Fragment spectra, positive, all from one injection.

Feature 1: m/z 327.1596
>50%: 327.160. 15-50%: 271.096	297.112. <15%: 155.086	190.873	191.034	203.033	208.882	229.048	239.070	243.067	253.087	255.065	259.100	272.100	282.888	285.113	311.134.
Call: Ion C20H23O4+, likely [M+H]+ of C20H22O4; structure open. Retention 14.7 min.

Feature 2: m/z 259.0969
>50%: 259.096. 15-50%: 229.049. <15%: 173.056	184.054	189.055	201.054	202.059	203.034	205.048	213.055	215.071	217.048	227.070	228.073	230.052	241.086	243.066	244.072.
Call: Ion C15H15O4+, likely [M+H]+ of C15H14O4; structure open. (p = 0.90). Retention 14.7 min.
Peaks: 259.096: precursor; 243.066: C14H11O4+ (CH4 lost); 241.086: C15H13O3+ (H2O lost); 229.049: C13H9O4+ (C2H6 lost); 227.070: C14H11O3+ (CH4O lost); 215.071: C13H11O3+ (C2H4O lost); 213.055: C13H9O3+ (C2H6O lost); 203.034: C11H7O4+ (C4H8 lost); 201.054: C12H9O3+ (C3H6O lost); 189.055: C11H9O3+ (C4H6O lost)
Chance of each structure for C15H14O4 [M+H]+: Xanthoxyletin, COc1c2c(cc3oc(=O)ccc13)OC(C)(C)C=C2: 0.24; 5-Methoxyseselin, COc1cc2c(c3oc(=O)ccc13)C=CC(C)(C)O2: 0.07; none of these: 0.69

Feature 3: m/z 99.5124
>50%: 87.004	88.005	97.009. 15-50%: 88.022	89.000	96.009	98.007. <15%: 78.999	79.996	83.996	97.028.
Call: Not annotated. Retention 14.7 min.

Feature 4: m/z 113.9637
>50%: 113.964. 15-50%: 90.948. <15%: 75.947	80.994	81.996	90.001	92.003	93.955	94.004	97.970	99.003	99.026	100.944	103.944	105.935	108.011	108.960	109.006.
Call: Likely iron adduct ion: FeC2H4NO+. A better scan would help confirm this. (p = 0.94). Retention 14.7 min.

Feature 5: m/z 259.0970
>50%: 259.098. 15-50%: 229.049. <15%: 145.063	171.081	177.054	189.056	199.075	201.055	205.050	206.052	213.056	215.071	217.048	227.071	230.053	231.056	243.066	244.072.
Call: Ion C15H15O4+, likely [M+H]+ of C15H14O4; structure open. (p = 0.88). Retention 14.7 min.
Peaks: 259.098: precursor; 243.066: C14H11O4+ (CH4 lost); 229.049: C13H9O4+ (C2H6 lost); 227.071: C14H11O3+ (CH4O lost); 215.071: C13H11O3+ (C2H4O lost); 205.050: C11H9O4+ (C4H6 lost); 201.055: C12H9O3+ (C3H6O lost); 199.075: C13H11O2+ (C2H4O2 lost); 177.054: C10H9O3+ (C5H6O lost); 171.081: C12H11O+ (C3H4O3 lost)
Chance of each structure for C15H14O4 [M+H]+: Xanthoxyletin, COc1c2c(cc3oc(=O)ccc13)OC(C)(C)C=C2: 0.24; 5-Methoxyseselin, COc1cc2c(c3oc(=O)ccc13)C=CC(C)(C)O2: 0.07; none of these: 0.69

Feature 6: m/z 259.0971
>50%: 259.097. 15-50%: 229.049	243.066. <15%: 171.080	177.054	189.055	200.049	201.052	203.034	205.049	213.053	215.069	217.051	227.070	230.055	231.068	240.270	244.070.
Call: Ion C15H15O4+, likely [M+H]+ of C15H14O4; structure open. (p = 0.88). Retention 14.6 min.
Peaks: 259.097: precursor; 243.066: C14H11O4+ (CH4 lost); 229.049: C13H9O4+ (C2H6 lost); 227.070: C14H11O3+ (CH4O lost); 205.049: C11H9O4+ (C4H6 lost); 203.034: C11H7O4+ (C4H8 lost); 189.055: C11H9O3+ (C4H6O lost); 177.054: C10H9O3+ (C5H6O lost); 171.080: C12H11O+ (C3H4O3 lost)
Chance of each structure for C15H14O4 [M+H]+: Xanthoxyletin, COc1c2c(cc3oc(=O)ccc13)OC(C)(C)C=C2: 0.24; 5-Methoxyseselin, COc1cc2c(c3oc(=O)ccc13)C=CC(C)(C)O2: 0.07; none of these: 0.69

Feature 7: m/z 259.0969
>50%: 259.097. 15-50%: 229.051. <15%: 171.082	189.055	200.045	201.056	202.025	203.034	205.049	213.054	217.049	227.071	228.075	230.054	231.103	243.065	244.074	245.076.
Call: Ion C15H15O4+, likely [M+H]+ of C15H14O4; structure open. (p = 0.88). Retention 14.7 min.
Peaks: 259.097: precursor; 244.074: C14H12O4+•; 243.065: C14H11O4+ (CH4 lost); 229.051: C13H9O4+ (C2H6 lost); 227.071: C14H11O3+ (CH4O lost); 217.049: C12H9O4+ (C3H6 lost); 213.054: C13H9O3+ (C2H6O lost); 205.049: C11H9O4+ (C4H6 lost); 203.034: C11H7O4+ (C4H8 lost); 189.055: C11H9O3+ (C4H6O lost)
Chance of each structure for C15H14O4 [M+H]+: Xanthoxyletin, COc1c2c(cc3oc(=O)ccc13)OC(C)(C)C=C2: 0.24; 5-Methoxyseselin, COc1cc2c(c3oc(=O)ccc13)C=CC(C)(C)O2: 0.07; none of these: 0.69

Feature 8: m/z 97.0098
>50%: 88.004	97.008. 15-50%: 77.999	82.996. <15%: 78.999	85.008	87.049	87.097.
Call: Best ion formula, uncertain: C2H3F2O2+. A better scan would help confirm this. Some main peaks are unassigned, so the spectrum may be mixed. Retention 14.6 min.

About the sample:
Sample origin: Citrus sinensis
Mass spectrometer: maXis 4G
Preparation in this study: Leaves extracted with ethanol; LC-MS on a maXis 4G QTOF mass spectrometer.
Method: maXis 4G LC-MS
Extract: ethanol
Material: leaf
Study: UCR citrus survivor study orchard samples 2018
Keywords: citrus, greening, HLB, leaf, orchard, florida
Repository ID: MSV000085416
